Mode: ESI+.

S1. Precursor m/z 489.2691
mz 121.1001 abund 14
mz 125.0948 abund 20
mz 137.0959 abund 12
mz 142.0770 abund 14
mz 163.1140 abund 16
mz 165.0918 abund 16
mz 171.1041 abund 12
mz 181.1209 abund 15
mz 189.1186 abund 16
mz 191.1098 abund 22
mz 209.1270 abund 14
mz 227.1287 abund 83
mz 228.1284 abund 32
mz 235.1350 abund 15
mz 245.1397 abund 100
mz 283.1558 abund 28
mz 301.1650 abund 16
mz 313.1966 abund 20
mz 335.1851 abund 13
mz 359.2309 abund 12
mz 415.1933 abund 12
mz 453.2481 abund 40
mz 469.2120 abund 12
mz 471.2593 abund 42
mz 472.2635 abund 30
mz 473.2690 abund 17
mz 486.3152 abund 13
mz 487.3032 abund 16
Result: Ion formula probably C24H41O10+. Observed at 268 s.

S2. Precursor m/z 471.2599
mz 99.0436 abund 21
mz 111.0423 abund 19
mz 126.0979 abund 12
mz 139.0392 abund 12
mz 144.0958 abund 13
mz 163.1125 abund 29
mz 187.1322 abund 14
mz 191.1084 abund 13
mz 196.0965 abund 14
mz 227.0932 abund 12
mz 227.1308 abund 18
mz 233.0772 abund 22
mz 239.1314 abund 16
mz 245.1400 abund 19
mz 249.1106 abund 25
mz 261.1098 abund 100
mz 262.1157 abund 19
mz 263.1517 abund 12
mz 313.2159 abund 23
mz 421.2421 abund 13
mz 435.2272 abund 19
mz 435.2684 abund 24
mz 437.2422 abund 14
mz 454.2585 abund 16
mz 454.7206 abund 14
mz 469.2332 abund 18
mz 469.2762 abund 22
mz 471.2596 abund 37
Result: Ion formula probably C24H39O9+. This ion alone may not settle the call. Some main peaks are unassigned, so the spectrum may be mixed. Observed at 268 s.

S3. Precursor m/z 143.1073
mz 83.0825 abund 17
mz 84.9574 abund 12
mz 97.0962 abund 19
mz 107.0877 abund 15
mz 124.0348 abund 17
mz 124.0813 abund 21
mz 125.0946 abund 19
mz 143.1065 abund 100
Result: Ion C8H15O2+, likely [M+H]+ of C8H14O2; structure open. Observed at 269 s.

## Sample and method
Organism or sample type: Homo sapiens
MS platform: maXis
Preparation in this study: Swabs of body sites and surfboard extracted; C18 reversed-phase LC-MS in positive mode on a maXis QTOF.
Run details: method: C18 reversed phase, positive mode, maXis; material: skin swab: Chest
Data set: Surferbiome Ireland
Repository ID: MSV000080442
